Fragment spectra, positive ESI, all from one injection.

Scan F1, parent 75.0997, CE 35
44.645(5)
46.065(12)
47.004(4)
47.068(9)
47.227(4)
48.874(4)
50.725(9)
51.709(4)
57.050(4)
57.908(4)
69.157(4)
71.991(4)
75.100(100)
The ion is C4H12N+. What was isolated is the M+1 isotope of that ion. RT 8.3 min.

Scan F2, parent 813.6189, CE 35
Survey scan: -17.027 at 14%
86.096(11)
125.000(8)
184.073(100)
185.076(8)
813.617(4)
Lipid PC 38:3 (C46H86NO8P, [M+H]+); chains and positions are not fixed. What was isolated is the M+1 isotope of that ion. Confidence 0.91. RT 5.4 min.

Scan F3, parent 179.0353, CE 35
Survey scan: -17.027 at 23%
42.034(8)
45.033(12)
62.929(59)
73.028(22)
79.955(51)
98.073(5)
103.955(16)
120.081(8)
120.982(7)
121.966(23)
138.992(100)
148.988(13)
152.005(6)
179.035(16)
Fragments with one fitting formula: 73.028 C3H5O2+, 45.033 C2H5O+. RT 12.2 min.

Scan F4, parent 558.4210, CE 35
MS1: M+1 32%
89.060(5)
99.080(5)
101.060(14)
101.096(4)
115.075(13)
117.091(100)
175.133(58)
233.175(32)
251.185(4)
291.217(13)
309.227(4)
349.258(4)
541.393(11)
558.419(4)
[M+NH4]+ of C27H56O10; best candidate, uncertain: PPG (9), CC(O)COC(C)COC(C)COC(C)COC(C)COC(C)COC(C)COC(C)COC(C)CO. Likely class: Organooxygen compounds. Confidence 0.65. RT 1.2 min.
Chance of each structure for C27H56O10 [M+NH4]+: PPG (9), CC(O)COC(C)COC(C)COC(C)COC(C)COC(C)COC(C)COC(C)COC(C)CO: 0.65; something else: 0.35
Peaks: 558.419: C27H60NO10+ (precursor); 541.393: C27H57O10+ (NH3 lost); 309.227: C15H33O6+; 291.217: C15H31O5+; 251.185: C12H27O5+; 233.175: C12H25O4+; 175.133: C9H19O3+; 117.091: C6H13O2+; 115.075: C6H11O2+; 101.096: C6H13O+; 101.060: C5H9O2+; 99.080: C6H11O+; 89.060: C4H9O2+

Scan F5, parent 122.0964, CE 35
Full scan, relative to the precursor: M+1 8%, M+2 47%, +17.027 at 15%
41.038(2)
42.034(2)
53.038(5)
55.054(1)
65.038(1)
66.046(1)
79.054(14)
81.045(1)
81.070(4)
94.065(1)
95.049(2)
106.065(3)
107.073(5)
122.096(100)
[M+H]+ of C8H11N, probably 2,4,6-Trimethylpyridine, Cc1cc(C)nc(C)c1. Likely class: Pyridines and derivatives. Confidence 0.76. RT 4.0 min.
Chance of each structure for C8H11N [M+H]+: 2,4,6-Trimethylpyridine, Cc1cc(C)nc(C)c1: 0.76; 2,3,6-trimethylpyridine, Cc1ccc(C)c(C)n1: 0.05; something else: 0.19
Peaks: 122.096: C8H12N+ (precursor); 107.073: C7H9N+•; 106.065: C7H8N+ (CH4 lost); 81.070: C6H9+ (C2H3N lost); 79.054: C6H7+ (C2H5N lost); 65.038: C5H5+ (C3H7N lost); 53.038: C4H5+ (C4H7N lost); 42.034: C2H4N+ (C6H8 lost); 41.038: C3H5+ (C5H7N lost)

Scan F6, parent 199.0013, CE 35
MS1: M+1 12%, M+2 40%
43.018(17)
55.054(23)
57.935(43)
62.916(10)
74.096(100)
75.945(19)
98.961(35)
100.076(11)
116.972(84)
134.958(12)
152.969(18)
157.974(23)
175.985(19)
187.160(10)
Probably not a sample metabolite as such: nickel adduct ion, NiC6H9N2O2+. Confidence 0.73. RT 0.9 min.

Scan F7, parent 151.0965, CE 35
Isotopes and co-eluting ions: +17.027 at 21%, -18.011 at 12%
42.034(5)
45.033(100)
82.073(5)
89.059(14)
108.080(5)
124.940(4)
[M+H]+ of C6H14O4; a weak lead is Triethylene glycol, OCCOCCOCCO or something close to it. Likely class: Organooxygen compounds. Confidence 0.52. RT 8.9 min.
Chance of each structure for C6H14O4 [M+H]+: Triethylene glycol, OCCOCCOCCO: 0.45; something else: 0.55
Peaks: 89.059: C4H9O2+ (C2H6O2 lost); 45.033: C2H5O+

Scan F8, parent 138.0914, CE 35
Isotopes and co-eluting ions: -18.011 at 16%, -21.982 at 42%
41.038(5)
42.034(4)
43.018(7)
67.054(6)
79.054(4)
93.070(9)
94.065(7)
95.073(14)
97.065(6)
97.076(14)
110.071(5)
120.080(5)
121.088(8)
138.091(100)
The ion is C8H12NO+. Confidence 0.99. RT 2.8 min.
Peaks: 138.091: C8H12NO+ (precursor); 121.088: C8H11N+•; 120.080: C8H10N+ (H2O lost); 97.065: C6H9O+ (C2H3N lost); 94.065: C6H8N+ (C2H4O lost); 93.070: C7H9+ (CH3NO lost); 79.054: C6H7+ (C2H5NO lost); 67.054: C5H7+ (C3H5NO lost); 43.018: C2H3O+ (C6H9N lost); 42.034: C2H4N+ (C6H8O lost); 41.038: C3H5+ (C5H7NO lost)

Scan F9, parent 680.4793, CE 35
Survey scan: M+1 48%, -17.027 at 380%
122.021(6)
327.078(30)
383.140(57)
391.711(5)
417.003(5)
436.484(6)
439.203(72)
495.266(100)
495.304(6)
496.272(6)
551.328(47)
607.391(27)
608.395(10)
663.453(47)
[M+NH4]+ of C42H63O4P, probably Tris(2,4-di-tert-butylphenyl)phosphate, CC(C)(C)c1ccc(OP(=O)(Oc2ccc(C(C)(C)C)cc2C(C)(C)C)Oc2ccc(C(C)(C)C)cc2C(C)(C)C)c(C(C)(C)C)c1. Likely class: Organic phosphoric acids and derivatives. Confidence 0.84. RT 0.6 min.
Chance of each structure for C42H63O4P [M+NH4]+: Tris(2,4-di-tert-butylphenyl)phosphate, CC(C)(C)c1ccc(OP(=O)(Oc2ccc(C(C)(C)C)cc2C(C)(C)C)Oc2ccc(C(C)(C)C)cc2C(C)(C)C)c(C(C)(C)C)c1: 0.84; something else: 0.16
Peaks: 663.453: C42H64O4P+ (NH3 lost); 607.391: C38H56O4P+ (C4H11N lost); 551.328: C34H48O4P+; 495.266: C30H40O4P+; 439.203: C26H32O4P+; 383.140: C22H24O4P+; 327.078: C18H16O4P+

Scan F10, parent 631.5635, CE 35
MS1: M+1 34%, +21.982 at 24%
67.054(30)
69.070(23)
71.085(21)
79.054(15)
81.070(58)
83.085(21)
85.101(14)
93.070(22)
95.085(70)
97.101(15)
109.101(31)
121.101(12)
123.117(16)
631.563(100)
Ion formula probably C41H75O4+. RT 8.6 min.
Peaks: 631.563: C41H75O4+ (precursor); 123.117: C9H15+; 121.101: C9H13+; 109.101: C8H13+; 97.101: C7H13+; 95.085: C7H11+; 93.070: C7H9+; 85.101: C6H13+; 83.085: C6H11+; 81.070: C6H9+; 79.054: C6H7+; 71.085: C5H11+; 69.070: C5H9+; 67.054: C5H7+

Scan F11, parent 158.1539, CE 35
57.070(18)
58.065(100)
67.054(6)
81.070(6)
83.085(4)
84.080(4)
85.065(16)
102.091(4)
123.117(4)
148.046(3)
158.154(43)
[M+H]+ of C9H19NO; a weak lead is 2,2,6,6-Tetramethyl-4-piperidinol, CC1(C)CC(O)CC(C)(C)N1 or something close to it. Confidence 0.52. The spectrum may be mixed. RT 7.7 min.
Chance of each structure for C9H19NO [M+H]+: 2,2,6,6-Tetramethyl-4-piperidinol, CC1(C)CC(O)CC(C)(C)N1: 0.49; something else: 0.51
Peaks: 158.154: C9H20NO+ (precursor); 102.091: C5H12NO+ (C4H8 lost); 85.065: C5H9O+ (C4H11N lost); 84.080: C5H10N+ (C4H10O lost); 81.070: C6H9+ (C3H11NO lost); 67.054: C5H7+ (C4H13NO lost); 58.065: C3H8N+; 57.070: C4H9+

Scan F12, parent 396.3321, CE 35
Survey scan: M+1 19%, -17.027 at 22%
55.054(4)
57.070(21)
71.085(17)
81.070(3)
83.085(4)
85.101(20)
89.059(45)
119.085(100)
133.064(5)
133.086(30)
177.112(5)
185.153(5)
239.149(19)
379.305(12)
Ion formula probably C20H46NO6+. The call may need more than this one scan. Confidence 0.84. RT 1.2 min.
Chance of each structure for C20H42O6 [M+NH4]+: 2-[2-[2-[2-(2-decoxyethoxy)ethoxy]ethoxy]ethoxy]ethanol, CCCCCCCCCCOCCOCCOCCOCCOCCO: 0.40; CCCCC(C)CCCCOCCOCCOCCOCCOCCO: 0.05; CCCCCC(CCC)COCCOCCOCCOCCOCCO: 0.03; something else: 0.52
Peaks: 379.305: C20H43O6+ (NH3 lost); 239.149: C10H23O6+; 185.153: C11H21O2+; 177.112: C8H17O4+; 133.086: C6H13O3+; 133.064: C9H9O+; 119.085: C9H11+; 89.059: C4H9O2+; 85.101: C6H13+; 83.085: C6H11+; 71.085: C5H11+; 57.070: C4H9+; 55.054: C4H7+

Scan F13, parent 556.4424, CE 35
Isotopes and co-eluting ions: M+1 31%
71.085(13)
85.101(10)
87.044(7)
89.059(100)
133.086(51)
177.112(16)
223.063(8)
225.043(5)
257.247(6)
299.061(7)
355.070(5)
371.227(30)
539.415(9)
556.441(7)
[M+NH4]+ of C28H58O9; a weak lead is Octaethylene glycol monododecyl ether, CCCCCCCCCCCCOCCOCCOCCOCCOCCOCCOCCOCCO or something close to it. Likely class: Organooxygen compounds. Confidence 0.62. RT 1.5 min.
Chance of each structure for C28H58O9 [M+NH4]+: Octaethylene glycol monododecyl ether, CCCCCCCCCCCCOCCOCCOCCOCCOCCOCCOCCOCCO: 0.62; CC(C)CC(C)CC(CC(C)C)OCCOCCOCCOCCOCCOCCOCCOCCO: 0.03; something else: 0.35
Peaks: 556.441: C28H62NO9+ (precursor); 539.415: C28H59O9+ (NH3 lost); 371.227: C16H35O9+; 257.247: C16H33O2+; 177.112: C8H17O4+; 133.086: C6H13O3+; 89.059: C4H9O2+; 87.044: C4H7O2+; 85.101: C6H13+; 71.085: C5H11+

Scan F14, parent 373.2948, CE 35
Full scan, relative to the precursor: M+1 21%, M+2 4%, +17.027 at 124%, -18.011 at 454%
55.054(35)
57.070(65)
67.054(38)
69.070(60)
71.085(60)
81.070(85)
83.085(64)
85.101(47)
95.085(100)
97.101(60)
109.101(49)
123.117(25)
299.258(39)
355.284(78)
Probably MG 18:1;O, C21H40O5, as [M+H]+. Confidence 0.79. RT 1.1 min.
Peaks: 355.284: C21H39O4+ (H2O lost); 299.258: C18H35O3+ (C3H6O2 lost); 123.117: C9H15+; 109.101: C8H13+; 97.101: C7H13+; 95.085: C7H11+; 85.101: C6H13+; 83.085: C6H11+; 81.070: C6H9+; 71.085: C5H11+; 69.070: C5H9+; 67.054: C5H7+; 57.070: C4H9+; 55.054: C4H7+

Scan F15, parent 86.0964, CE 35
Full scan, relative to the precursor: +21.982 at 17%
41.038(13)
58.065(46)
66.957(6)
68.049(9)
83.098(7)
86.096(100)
C5H12N+; most likely C5H11N as [M+H]+. No structure assigned. Confidence 0.90. RT 11.8 min.
Peaks: 86.096: C5H12N+ (precursor); 58.065: C3H8N+ (C2H4 lost); 41.038: C3H5+ (C2H7N lost)

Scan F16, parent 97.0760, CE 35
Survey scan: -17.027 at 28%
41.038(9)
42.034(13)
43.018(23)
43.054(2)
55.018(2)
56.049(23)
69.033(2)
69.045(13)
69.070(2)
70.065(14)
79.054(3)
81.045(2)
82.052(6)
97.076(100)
The ion is C5H9N2+. Confidence 1.00. RT 4.5 min.
Peaks: 97.076: C5H9N2+ (precursor); 81.045: C4H5N2+ (CH4 lost); 70.065: C4H8N+ (HCN lost); 69.045: C3H5N2+ (C2H4 lost); 56.049: C3H6N+ (C2H3N lost); 43.054: C3H7+ (C2H2N2 lost); 42.034: C2H4N+ (C3H5N lost); 41.038: C3H5+ (C2H4N2 lost)

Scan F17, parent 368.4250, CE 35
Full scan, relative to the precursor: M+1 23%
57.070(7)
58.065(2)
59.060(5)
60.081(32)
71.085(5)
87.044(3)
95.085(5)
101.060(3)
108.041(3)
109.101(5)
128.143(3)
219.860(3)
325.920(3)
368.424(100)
[M]+ of C25H54N; a weak lead is docosyl(trimethyl)azanium, CCCCCCCCCCCCCCCCCCCCCC[N+](C)(C)C or something close to it. Likely class: Organonitrogen compounds. Confidence 0.57. RT 2.7 min.
Chance of each structure for C25H54N [M]+: docosyl(trimethyl)azanium, CCCCCCCCCCCCCCCCCCCCCC[N+](C)(C)C: 0.57; something else: 0.43
Peaks: 368.424: C25H54N+ (precursor); 128.143: C8H18N+; 71.085: C5H11+; 60.081: C3H10N+; 58.065: C3H8N+; 57.070: C4H9+

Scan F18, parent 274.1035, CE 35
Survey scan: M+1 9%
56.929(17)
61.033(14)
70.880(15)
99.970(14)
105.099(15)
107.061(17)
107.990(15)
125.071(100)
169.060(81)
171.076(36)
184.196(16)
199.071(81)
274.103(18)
C10H16N3O6+; most likely C10H15N3O6 as [M+H]+. No structure assigned. Likely class: Carboxylic acids and derivatives. Confidence 0.81. RT 12.7 min.
Peaks: 274.103: C10H16N3O6+ (precursor); 199.071: C8H11N2O4+ (C2H5NO2 lost); 171.076: C7H11N2O3+; 169.060: C7H9N2O3+; 125.071: C6H9N2O+; 107.061: C6H7N2+

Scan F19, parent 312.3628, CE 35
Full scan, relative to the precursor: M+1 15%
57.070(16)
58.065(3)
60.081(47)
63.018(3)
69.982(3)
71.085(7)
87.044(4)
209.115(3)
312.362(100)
Likely trimethyl(octadecyl)azanium, CCCCCCCCCCCCCCCCCC[N+](C)(C)C or a close isomer (C21H46N, [M]+). Likely class: Organonitrogen compounds. Confidence 0.77. RT 2.8 min.
Chance of each structure for C21H46N [M]+: trimethyl(octadecyl)azanium, CCCCCCCCCCCCCCCCCC[N+](C)(C)C: 0.77; something else: 0.23
Peaks: 312.362: C21H46N+ (precursor); 71.085: C5H11+; 60.081: C3H10N+; 58.065: C3H8N+; 57.070: C4H9+

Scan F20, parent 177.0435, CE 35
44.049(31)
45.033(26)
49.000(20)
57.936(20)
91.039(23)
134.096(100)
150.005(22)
Fragments with one fitting formula: 45.033 C2H5O+, 44.049 C2H6N+. RT 8.6 min.

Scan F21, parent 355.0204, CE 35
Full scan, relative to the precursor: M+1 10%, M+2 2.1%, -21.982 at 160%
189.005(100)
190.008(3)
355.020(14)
Candidate ion formulas, none certain: C11H12N2NaO8S+ 0.13. RT 10.7 min.

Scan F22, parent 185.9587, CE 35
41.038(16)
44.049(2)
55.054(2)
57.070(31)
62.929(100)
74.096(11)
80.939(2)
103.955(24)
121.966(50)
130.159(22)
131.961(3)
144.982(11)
Not annotated. The spectrum may be mixed. RT 4.6 min.

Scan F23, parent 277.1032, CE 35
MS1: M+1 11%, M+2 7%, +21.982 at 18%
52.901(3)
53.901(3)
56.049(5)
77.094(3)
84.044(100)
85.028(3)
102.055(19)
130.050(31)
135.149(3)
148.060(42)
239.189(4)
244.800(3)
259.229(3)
[M+H]+ of C10H16N2O7; a weak lead is Glu-glu, NC(CCC(=O)O)C(=O)NC(CCC(=O)O)C(=O)O or something close to it. Likely class: Carboxylic acids and derivatives. Confidence 0.68. RT 12.9 min.
Chance of each structure for C10H16N2O7 [M+H]+: Glu-glu, NC(CCC(=O)O)C(=O)NC(CCC(=O)O)C(=O)O: 0.68; .gamma.-Glutamyl-L-glutamic Acid, NC(CCC(=O)NC(CCC(=O)O)C(=O)O)C(=O)O: 0.07; something else: 0.25
Peaks: 148.060: C5H10NO4+; 130.050: C5H8NO3+; 102.055: C4H8NO2+; 84.044: C4H6NO+; 56.049: C3H6N+

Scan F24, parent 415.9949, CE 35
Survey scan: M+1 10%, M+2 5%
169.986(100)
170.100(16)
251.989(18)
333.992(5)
Candidate ion formulas, none certain: C13H11N3O9PS+ 0.10. RT 10.6 min.

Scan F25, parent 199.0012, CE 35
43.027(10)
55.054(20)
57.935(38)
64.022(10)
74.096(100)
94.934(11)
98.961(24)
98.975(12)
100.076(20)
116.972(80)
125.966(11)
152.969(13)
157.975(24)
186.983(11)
Probably not a sample metabolite as such: nickel adduct ion, NiC6H9N2O2+. Confidence 0.73. RT 10.8 min.

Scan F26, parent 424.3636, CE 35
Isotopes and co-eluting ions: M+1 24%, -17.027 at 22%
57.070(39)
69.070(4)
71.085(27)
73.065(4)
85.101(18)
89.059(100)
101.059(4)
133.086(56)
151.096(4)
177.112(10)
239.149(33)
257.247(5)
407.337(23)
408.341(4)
[M+NH4]+ of C22H46O6; a weak lead is Laureth-5, CCCCCCCCCCCCOCCOCCOCCOCCOCCO or something close to it. Likely class: Organooxygen compounds. Confidence 0.60. RT 1.1 min.
Chance of each structure for C22H46O6 [M+NH4]+: Laureth-5, CCCCCCCCCCCCOCCOCCOCCOCCOCCO: 0.60; something else: 0.40
Peaks: 407.337: C22H47O6+ (NH3 lost); 239.149: C10H23O6+; 151.096: C6H15O4+; 101.059: C5H9O2+; 85.101: C6H13+; 73.065: C4H9O+; 71.085: C5H11+; 57.070: C4H9+

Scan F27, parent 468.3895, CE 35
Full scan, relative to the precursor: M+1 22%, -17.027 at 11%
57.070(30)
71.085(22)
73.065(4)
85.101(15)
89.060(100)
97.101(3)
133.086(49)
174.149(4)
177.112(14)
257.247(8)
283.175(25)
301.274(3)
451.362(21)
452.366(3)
[M+NH4]+ of C24H50O7; a weak lead is Hexaethylene glycol monododecyl ether, CCCCCCCCCCCCOCCOCCOCCOCCOCCOCCO or something close to it. Likely class: Organooxygen compounds. Confidence 0.57. RT 1.2 min.
Chance of each structure for C24H50O7 [M+NH4]+: Hexaethylene glycol monododecyl ether, CCCCCCCCCCCCOCCOCCOCCOCCOCCOCCO: 0.57; something else: 0.43
Peaks: 451.362: C24H51O7+ (NH3 lost); 283.175: C12H27O7+; 257.247: C16H33O2+; 174.149: C9H20NO2+; 85.101: C6H13+; 73.065: C4H9O+; 71.085: C5H11+; 57.070: C4H9+

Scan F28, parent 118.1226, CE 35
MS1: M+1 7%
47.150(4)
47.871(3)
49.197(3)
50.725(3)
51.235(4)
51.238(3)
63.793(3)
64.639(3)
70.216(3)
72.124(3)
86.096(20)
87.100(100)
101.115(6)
Ion formula probably C6H16NO+. Some main peaks are unassigned, so the spectrum may be mixed. RT 8.7 min.

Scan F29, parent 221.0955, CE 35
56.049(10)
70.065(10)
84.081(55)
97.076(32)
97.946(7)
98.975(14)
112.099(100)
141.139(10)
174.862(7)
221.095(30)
[M+H-H2O]+ of C8H18N2O4S; best candidate, uncertain: 4-(2-Hydroxyethyl)-1-piperazineethanesulfonic acid, O=S(=O)(O)CCN1CCN(CCO)CC1. Likely class: Diazinanes. Confidence 0.64. RT 11.0 min.
Chance of each structure: 4-(2-Hydroxyethyl)-1-piperazineethanesulfonic acid, O=S(=O)(O)CCN1CCN(CCO)CC1 as [M+H-H2O]+: 0.64; C=CN1CCN(CCS(=O)(=O)O)CC1 as [M+H]+ (in silico): 0.03; something else: 0.33
Peaks: 221.095: C8H17N2O3S+ (precursor); 141.139: C8H17N2+ (SO3 lost); 97.076: C5H9N2+; 84.081: C5H10N+; 70.065: C4H8N+; 56.049: C3H6N+

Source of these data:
Species: Homo sapiens
Mass spectrometer: Thermo Orbitrap Fusion Lumos Tribrid
Sample metadata: treatment: rapamycin (mTOR inhibitor); material: CAR-T cells; health: leukemia, short-term responder to CD19 CAR T therapy; method: HILIC positive mode; outcome: Short term responders
Dataset: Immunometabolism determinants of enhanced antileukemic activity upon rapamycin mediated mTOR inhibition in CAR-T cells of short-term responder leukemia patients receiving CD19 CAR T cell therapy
